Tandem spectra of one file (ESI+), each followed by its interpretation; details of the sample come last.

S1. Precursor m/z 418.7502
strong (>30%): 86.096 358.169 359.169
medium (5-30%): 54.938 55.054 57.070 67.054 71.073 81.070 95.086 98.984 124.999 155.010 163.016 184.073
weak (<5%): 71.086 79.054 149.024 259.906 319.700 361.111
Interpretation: Low-mass fragments fit 95.086 C7H11+, 86.096 C5H12N+, 81.070 C6H9+, 67.054 C5H7+, 57.070 C4H9+, 55.054 C4H7+. Eluted at 5.8 min.

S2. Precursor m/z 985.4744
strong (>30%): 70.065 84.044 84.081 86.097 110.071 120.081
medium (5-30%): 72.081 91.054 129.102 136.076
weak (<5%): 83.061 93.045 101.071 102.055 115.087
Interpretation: Low-mass fragments fit 136.076 C8H10NO+, 129.102 C6H13N2O+, 120.081 C8H10N+, 110.071 C5H8N3+, 91.054 C7H7+, 86.097 C5H12N+, 84.081 C5H10N+, 84.044 C4H6NO+, 72.081 C4H10N+, 70.065 C4H8N+. Often a marker: 120.081 (phenylalanine immonium), 110.071 (histidine immonium), 86.097 (leucine or isoleucine immonium); isomers are possible. Eluted at 6.0 min.

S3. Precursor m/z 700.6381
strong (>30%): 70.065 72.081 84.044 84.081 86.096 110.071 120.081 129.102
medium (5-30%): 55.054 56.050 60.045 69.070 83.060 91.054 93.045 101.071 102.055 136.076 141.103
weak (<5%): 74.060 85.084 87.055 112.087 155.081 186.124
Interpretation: Low-mass fragments fit 141.103 C7H13N2O+, 136.076 C8H10NO+, 129.102 C6H13N2O+, 120.081 C8H10N+, 110.071 C5H8N3+, 102.055 C4H8NO2+, 101.071 C4H9N2O+, 93.045 C5H5N2+, 91.054 C7H7+, 86.096 C5H12N+, 84.081 C5H10N+, 84.044 C4H6NO+, 83.060 C4H7N2+, 72.081 C4H10N+, 70.065 C4H8N+, 69.070 C5H9+, 60.045 C2H6NO+, 56.050 C3H6N+, 55.054 C4H7+. Often a marker: 136.076 (tyrosine immonium), 120.081 (phenylalanine immonium), 110.071 (histidine immonium); isomers are possible. Candidate ion formulas, none certain: C44H82N3O3+ 0.10. Eluted at 6.1 min.

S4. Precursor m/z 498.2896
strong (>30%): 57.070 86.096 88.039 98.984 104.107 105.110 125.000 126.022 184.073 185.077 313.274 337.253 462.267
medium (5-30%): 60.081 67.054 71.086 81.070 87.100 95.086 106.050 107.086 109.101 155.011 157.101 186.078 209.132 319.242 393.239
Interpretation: Neutral losses: 2 H2O to 462.267. Low-mass fragments fit 157.101 C12H13+, 109.101 C8H13+, 107.086 C8H11+, 106.050 C3H8NO3+, 104.107 C5H14NO+, 95.086 C7H11+, 88.039 C3H6NO2+, 86.096 C5H12N+, 81.070 C6H9+, 71.086 C5H11+, 67.054 C5H7+, 60.081 C3H10N+, 57.070 C4H9+. Often a marker: 104.107 (choline); isomers are possible. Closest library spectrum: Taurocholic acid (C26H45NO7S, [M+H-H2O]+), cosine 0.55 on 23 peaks; too weak to name it. Eluted at 3.2 min.

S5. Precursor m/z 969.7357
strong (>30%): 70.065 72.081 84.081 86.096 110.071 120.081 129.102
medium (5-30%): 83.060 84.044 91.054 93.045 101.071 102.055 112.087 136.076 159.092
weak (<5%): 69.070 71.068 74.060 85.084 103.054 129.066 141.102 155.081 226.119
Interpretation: Low-mass fragments fit 159.092 C10H11N2+, 136.076 C8H10NO+, 129.102 C6H13N2O+, 120.081 C8H10N+, 112.087 C5H10N3+, 110.071 C5H8N3+, 102.055 C4H8NO2+, 101.071 C4H9N2O+, 93.045 C5H5N2+, 91.054 C7H7+, 86.096 C5H12N+, 84.081 C5H10N+, 84.044 C4H6NO+, 83.060 C4H7N2+, 72.081 C4H10N+, 70.065 C4H8N+. Often a marker: 136.076 (tyrosine immonium), 120.081 (phenylalanine immonium), 110.071 (histidine immonium); isomers are possible. Eluted at 6.1 min.

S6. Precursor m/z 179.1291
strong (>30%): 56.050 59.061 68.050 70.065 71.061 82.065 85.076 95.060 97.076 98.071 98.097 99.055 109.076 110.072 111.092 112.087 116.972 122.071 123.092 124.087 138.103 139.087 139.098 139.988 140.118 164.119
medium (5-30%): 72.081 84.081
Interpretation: Composition C9H15N4+; not identified further. This scan alone may not settle the call. Eluted at 4.3 min.
Assigned peaks: m/z 56.050 C3H6N+; m/z 59.061 C2H7N2+; m/z 68.050 C4H6N+; m/z 70.065 C4H8N+; m/z 71.061 C3H7N2+; m/z 72.081 C4H10N+; m/z 82.065 C5H8N+; m/z 84.081 C5H10N+; m/z 85.076 C4H9N2+; m/z 95.060 C5H7N2+; m/z 97.076 C5H9N2+; m/z 98.071 C4H8N3+; m/z 98.097 C6H12N+; m/z 109.076 C6H9N2+; m/z 110.072 C5H8N3+; m/z 111.092 C6H11N2+; m/z 112.087 C5H10N3+; m/z 122.071 C6H8N3+; m/z 123.092 C7H11N2+; m/z 124.087 C6H10N3+; m/z 138.103 C7H12N3+; m/z 139.098 C6H11N4+; m/z 140.118 C7H14N3+

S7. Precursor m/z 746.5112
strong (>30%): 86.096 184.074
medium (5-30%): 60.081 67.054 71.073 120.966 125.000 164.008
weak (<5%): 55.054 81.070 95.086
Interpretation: Ion formula probably C41H74NNaO7P+. Likely class: Glycerophospholipids. This scan alone may not settle the call. Eluted at 5.6 min.
Assigned peaks: m/z 55.054 C4H7+; m/z 60.081 C3H10N+; m/z 67.054 C5H7+; m/z 81.070 C6H9+; m/z 86.096 C5H12N+; m/z 95.086 C7H11+; m/z 164.008 C2H8NNaO4P+

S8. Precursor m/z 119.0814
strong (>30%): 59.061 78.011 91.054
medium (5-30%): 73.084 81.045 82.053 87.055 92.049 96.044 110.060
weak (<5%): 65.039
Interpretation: Ion formula probably C4H11N2O2+. Eluted at 5.4 min.

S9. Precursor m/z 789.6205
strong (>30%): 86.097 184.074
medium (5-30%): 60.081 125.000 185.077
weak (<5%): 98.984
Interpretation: Likely the lipid PC 36:1 (C44H86NO8P, [M+H]+). The selected precursor is its M+1 isotope peak. Eluted at 4.5 min.

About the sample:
Sample origin: Mus musculus
MS platform: Q Exactive
Preparation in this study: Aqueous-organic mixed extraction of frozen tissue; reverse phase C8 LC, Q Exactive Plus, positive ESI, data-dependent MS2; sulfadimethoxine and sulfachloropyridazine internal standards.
Run details: method: reverse phase C8, positive ESI, Q Exactive Plus, ddMS2; material: large intestine tissue; health: healthy; time: 89 days post infection; setting: 7.5 cm from anus; treatment: uninfected control
Dataset: Mice GIMap Large-Intestine Positive
